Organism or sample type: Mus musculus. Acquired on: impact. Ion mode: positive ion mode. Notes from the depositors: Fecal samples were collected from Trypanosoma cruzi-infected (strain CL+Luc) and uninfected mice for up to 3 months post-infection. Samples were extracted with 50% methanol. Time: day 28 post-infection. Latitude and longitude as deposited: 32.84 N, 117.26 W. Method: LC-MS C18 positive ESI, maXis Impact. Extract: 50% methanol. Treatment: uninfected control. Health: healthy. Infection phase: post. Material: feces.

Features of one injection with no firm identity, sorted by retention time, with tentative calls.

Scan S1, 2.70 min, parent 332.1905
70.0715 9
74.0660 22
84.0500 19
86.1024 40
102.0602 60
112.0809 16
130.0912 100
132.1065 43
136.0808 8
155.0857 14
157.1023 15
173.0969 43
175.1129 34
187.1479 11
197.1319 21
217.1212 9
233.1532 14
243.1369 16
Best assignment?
Best ion formula, uncertain: C19H26NO4+. A better scan would help confirm this. Some main peaks are unassigned, so the spectrum may be mixed.

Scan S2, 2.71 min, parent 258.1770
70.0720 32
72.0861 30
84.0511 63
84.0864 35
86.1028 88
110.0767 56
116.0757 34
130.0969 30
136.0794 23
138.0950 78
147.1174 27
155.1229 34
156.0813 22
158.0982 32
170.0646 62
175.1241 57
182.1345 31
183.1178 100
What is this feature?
Formula: undetermined. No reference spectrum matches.

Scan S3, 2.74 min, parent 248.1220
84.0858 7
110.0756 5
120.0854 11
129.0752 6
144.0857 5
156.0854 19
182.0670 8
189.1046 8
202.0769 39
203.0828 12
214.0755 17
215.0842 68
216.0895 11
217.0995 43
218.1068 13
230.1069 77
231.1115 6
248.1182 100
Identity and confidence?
Likely metal adduct ion.

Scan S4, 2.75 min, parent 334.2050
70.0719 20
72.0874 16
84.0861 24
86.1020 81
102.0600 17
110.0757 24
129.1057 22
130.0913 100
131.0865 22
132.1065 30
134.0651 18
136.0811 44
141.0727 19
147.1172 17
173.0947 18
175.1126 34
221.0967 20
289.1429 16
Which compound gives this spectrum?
Best ion formula, uncertain: C16H32NO4S+. The call may need more than this one scan. Some main peaks are unassigned, so the spectrum may be mixed.

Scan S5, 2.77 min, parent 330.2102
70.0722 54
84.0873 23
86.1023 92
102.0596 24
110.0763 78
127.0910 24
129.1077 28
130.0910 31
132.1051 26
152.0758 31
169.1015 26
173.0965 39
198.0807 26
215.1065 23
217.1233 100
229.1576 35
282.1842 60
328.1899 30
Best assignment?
Formula: undetermined. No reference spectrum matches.

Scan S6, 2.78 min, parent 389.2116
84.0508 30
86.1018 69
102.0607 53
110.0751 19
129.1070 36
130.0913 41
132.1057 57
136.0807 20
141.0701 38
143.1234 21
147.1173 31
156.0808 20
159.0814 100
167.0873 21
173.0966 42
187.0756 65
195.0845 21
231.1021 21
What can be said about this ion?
Formula: undetermined. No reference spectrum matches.

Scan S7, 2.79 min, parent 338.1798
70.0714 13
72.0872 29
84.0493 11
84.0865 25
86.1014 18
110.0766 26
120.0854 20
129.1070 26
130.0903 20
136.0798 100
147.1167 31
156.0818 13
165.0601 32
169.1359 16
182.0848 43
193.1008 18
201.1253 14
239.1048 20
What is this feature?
Fragments with one fitting formula: 169.1359 C9H17N2O+. Tentative formulas, best first: C18H28NO3S+ 0.19. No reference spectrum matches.

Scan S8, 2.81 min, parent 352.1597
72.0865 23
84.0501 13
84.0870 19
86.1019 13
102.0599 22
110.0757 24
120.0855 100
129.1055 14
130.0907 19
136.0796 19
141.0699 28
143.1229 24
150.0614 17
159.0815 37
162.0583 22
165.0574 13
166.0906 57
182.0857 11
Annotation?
Tentative formulas, best first: C18H26NO4S+ 0.14. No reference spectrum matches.

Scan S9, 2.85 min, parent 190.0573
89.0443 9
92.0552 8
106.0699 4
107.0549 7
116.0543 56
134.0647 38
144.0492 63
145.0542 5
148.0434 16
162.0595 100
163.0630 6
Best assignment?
Likely aluminium adduct ion: AlC10H11O2+.

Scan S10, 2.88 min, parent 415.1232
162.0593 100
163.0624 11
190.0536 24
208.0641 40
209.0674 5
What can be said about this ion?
Tentative formulas, best first: C14H27N2O8S2+ 0.19. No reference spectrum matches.

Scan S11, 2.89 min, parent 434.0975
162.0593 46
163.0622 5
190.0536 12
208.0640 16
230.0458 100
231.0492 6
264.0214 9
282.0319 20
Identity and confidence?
Tentative formulas, best first: C15H21N3O10P+ 0.27. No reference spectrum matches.

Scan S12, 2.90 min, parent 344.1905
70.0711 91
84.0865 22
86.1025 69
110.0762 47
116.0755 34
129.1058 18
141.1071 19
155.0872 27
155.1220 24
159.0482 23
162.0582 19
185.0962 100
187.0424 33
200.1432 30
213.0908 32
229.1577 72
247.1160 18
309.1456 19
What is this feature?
Fragments with one fitting formula: 155.0872 C12H11+. Formula: undetermined. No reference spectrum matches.

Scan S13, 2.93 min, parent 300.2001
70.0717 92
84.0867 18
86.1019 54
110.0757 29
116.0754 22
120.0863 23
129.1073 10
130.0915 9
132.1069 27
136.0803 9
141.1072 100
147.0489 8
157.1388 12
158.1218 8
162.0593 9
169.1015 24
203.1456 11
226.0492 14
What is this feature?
Formula: undetermined. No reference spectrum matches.

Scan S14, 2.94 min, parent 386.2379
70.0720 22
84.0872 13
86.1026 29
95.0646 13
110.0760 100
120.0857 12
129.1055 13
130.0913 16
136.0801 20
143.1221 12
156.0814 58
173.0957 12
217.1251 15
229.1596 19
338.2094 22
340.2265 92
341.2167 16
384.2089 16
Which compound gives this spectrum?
Precursor loses CH3NO to 341.2167. Formula: undetermined. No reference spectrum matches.

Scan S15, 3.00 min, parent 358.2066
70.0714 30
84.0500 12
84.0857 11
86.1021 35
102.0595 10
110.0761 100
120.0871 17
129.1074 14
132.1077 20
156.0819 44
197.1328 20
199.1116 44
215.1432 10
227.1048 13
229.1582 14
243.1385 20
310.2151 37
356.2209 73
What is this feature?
Fragments with one fitting formula: 156.0819 C11H10N+. Formula: undetermined. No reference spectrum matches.

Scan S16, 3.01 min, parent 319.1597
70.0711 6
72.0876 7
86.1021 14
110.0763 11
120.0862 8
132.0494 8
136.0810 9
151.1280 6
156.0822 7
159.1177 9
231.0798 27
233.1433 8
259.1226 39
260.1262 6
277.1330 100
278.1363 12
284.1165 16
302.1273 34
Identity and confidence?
Fragments with one fitting formula: 159.1177 C12H15+, 156.0822 C11H10N+. Formula: undetermined. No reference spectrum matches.

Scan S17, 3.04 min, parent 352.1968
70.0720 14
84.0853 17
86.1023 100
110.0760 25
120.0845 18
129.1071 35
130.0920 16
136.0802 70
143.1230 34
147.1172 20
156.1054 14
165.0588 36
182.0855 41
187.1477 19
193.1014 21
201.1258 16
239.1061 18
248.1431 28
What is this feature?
Formula: undetermined. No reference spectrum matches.

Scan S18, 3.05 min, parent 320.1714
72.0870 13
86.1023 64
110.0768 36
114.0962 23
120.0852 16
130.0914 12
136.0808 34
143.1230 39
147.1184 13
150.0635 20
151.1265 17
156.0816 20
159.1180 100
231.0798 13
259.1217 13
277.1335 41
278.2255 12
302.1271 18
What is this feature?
Fragments with one fitting formula: 159.1180 C12H15+, 156.0816 C11H10N+, 147.1184 C11H15+. Formula: undetermined. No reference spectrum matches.

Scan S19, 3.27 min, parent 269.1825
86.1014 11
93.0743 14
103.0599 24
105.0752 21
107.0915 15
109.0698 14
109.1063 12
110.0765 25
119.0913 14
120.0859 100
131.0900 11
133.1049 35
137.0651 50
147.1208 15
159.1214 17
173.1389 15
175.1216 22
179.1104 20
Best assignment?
Formula: undetermined. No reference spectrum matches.

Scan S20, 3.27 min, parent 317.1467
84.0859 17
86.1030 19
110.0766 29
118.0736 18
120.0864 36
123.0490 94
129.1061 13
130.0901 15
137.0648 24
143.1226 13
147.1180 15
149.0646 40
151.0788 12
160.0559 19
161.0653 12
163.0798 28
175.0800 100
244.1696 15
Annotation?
Best ion formula, uncertain: C15H22N2NaO4+. This ion alone may not settle the call.

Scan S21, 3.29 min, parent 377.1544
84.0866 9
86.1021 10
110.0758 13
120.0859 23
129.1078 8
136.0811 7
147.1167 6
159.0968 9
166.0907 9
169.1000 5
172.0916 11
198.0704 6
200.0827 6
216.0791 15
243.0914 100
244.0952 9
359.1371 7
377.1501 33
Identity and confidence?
Tentative formulas, best first: C19H25N2O4S+ 0.30. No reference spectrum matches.

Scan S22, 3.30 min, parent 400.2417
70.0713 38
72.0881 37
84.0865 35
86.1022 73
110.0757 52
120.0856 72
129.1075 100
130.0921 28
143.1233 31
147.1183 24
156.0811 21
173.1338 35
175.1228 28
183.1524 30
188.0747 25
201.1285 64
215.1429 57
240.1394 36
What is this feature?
Fragments with one fitting formula: 173.1338 C13H17+, 147.1183 C11H15+. Formula: undetermined. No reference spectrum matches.

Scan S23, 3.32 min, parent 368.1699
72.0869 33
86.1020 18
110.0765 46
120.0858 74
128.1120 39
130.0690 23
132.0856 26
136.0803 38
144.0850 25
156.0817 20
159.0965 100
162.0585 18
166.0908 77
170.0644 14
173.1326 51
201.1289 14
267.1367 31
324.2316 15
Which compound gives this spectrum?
Fragments with one fitting formula: 156.0817 C11H10N+. Formula: undetermined. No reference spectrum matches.

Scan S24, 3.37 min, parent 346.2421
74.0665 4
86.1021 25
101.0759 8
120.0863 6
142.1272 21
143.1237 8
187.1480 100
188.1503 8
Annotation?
Best ion formula, uncertain: C21H32NO3+. A better scan would help confirm this.
Assigned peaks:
  187.1480 C14H19+ (loss of C7H13NO3)

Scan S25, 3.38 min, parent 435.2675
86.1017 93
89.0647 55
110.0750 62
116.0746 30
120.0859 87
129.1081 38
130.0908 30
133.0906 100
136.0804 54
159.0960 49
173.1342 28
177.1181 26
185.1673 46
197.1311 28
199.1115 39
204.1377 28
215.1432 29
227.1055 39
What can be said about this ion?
Fragments with one fitting formula: 173.1342 C13H17+. Formula: undetermined. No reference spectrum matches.
